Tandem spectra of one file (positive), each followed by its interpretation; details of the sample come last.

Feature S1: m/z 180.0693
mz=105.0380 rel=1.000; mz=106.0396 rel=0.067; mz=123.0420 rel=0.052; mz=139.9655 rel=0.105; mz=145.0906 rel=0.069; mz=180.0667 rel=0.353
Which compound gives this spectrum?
Ranked ion formulas (unconfirmed): C6H14NO3S+, score 0.24. Retention 1.8 min.

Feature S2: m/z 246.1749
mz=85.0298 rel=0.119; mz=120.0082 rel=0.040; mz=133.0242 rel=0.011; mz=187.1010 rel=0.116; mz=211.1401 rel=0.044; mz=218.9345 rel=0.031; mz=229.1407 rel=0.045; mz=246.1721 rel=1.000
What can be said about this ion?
Mass differences fit C3H9N to 187.1010. Retention 1.8 min.

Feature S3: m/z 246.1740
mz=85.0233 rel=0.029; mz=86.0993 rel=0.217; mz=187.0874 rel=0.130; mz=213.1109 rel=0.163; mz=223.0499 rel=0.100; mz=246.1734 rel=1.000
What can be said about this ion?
Tentative composition C12H24NO4+. This scan alone may not settle the call. Retention 2.0 min.

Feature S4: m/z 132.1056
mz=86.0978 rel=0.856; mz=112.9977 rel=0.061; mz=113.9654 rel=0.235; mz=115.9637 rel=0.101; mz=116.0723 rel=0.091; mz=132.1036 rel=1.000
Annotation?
Low-mass fragments fit 116.0723 C5H10NO2+. Retention 1.8 min.

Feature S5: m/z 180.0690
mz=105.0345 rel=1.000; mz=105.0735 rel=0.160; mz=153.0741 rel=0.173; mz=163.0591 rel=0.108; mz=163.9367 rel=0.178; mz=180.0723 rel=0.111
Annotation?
Tentative composition C9H10NO3+. This scan alone may not settle the call. (p = 0.76). Retention 1.3 min.
Assigned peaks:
- 105.0345 C7H5O+ (C2H5NO2 lost)

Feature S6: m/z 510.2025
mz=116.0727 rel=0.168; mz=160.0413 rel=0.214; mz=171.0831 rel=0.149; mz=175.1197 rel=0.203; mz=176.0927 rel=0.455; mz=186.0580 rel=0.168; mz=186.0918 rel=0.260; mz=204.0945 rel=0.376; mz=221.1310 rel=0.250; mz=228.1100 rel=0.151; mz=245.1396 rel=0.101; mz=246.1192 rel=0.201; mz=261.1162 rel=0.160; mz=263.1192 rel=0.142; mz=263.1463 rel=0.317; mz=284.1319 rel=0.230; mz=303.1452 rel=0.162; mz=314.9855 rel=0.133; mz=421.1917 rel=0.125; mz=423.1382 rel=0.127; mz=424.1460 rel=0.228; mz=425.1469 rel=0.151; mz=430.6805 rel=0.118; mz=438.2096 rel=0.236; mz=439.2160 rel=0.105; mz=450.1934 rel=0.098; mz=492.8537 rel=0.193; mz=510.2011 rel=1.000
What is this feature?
Mass differences fit C12H20O10 to 186.0918. Low-mass fragments fit 116.0727 C5H10NO2+. Retention 2.0 min.

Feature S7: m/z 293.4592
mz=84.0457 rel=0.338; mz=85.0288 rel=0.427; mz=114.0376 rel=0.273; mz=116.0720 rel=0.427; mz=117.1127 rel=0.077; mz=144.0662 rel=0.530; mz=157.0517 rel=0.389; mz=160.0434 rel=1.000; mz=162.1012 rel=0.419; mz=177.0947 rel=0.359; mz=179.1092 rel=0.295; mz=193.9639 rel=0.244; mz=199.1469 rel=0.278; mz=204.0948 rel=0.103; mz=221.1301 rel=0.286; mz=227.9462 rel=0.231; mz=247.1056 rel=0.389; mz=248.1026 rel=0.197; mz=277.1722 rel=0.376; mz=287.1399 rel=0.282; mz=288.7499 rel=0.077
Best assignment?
Low-mass fragments fit 84.0457 C4H6NO+. Often a marker: 84.0457 (glutamate or glutamine fragment); isomers are possible. Retention 2.0 min.

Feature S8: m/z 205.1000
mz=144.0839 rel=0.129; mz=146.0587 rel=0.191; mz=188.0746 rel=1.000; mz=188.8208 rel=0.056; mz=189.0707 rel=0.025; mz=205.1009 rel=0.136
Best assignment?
Tentative composition C11H13N2O2+. This scan alone may not settle the call. Retention 1.4 min.

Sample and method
Organism or sample type: Homo sapiens
Acquired on: maXis
Preparation in this study: Extraction followed a lab SOP for saliva extraction; LC-MS/MS on a maXis instrument.
Study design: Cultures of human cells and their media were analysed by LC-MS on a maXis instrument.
Material: cell culture
Method: maXis
Project: Human cell cultures
